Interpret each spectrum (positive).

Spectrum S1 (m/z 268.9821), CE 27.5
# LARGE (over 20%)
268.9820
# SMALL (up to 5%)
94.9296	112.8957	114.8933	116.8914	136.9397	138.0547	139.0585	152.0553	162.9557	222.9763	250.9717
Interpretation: Reads as inorganic or metal-containing ion.

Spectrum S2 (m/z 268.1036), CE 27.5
# LARGE (over 20%)
136.0616 [C5H6N5+]
# MEDIUM (5 to 20%)
268.1038 [precursor]
# SMALL (up to 5%)
69.8981	137.0663
Interpretation: Likely formula C10H13N5O4 ([M+H]+, ion C10H14N5O4+).
Ranked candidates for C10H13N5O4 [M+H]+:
Adenosine, Nc1ncnc2c1ncn2C1OC(CO)C(O)C1O, p=0.30
2-(hydroxymethyl)-5-(2-imino-1H-purin-9-yl)oxolane-3,4-diol, N=c1nc2c(c[nH]1)ncn2C1OC(CO)C(O)C1O, p=0.06
2-(6-aminopurin-9-yl)-5-methoxyoxolane-3,4-diol, COC1OC(n2cnc3c(N)ncnc32)C(O)C1O, p=0.06
something else, p=0.58

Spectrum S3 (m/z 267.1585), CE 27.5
# LARGE (over 20%)
57.0342 [C3H5O+]	81.0340 [C5H5O+]	95.0495 [C6H7O+]	193.1221 [C12H17O2+ (C3H6O2 lost)]	267.1586 [precursor]
# MEDIUM (5 to 20%)
55.0550 [C4H7+]	67.0549 [C5H7+]	79.0547 [C6H7+]	81.0704 [C6H9+]	83.0861 [C6H11+]	91.0546 [C7H7+]	93.0704 [C7H9+]	105.0701 [C8H9+]	111.0806 [C7H11O+]	119.0854 [C9H11+]	129.0699 [C10H9+]	131.0855 [C10H11+]	147.1165 [C11H15+]	157.1012 [C12H13+]	175.1117 [C12H15O+ (C3H8O3 lost)]
# SMALL (up to 5%)
53.0392	55.0184	83.0497 [C5H7O+]	95.0860 [C7H11+]	97.0285	98.9844	107.0494 [C7H7O+]	107.0856	109.0649	121.1012 [C9H13+]	133.0645	133.1010	142.0777	147.0801	149.0962 [C10H13O+]	211.1319
Interpretation: Likely formula C15H22O4 ([M+H]+, ion C15H23O4+).
Ranked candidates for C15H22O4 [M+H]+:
O=C(CCCCCCCc1ccco1)OCC1CO1 (in silico), p=0.14
something else, p=0.86

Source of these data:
Study organism: Houttuynia cordata
MS platform: Q Exactive
Project: Reference metabolome of Houttuynia cordata, several tissues, redundant spectra removed
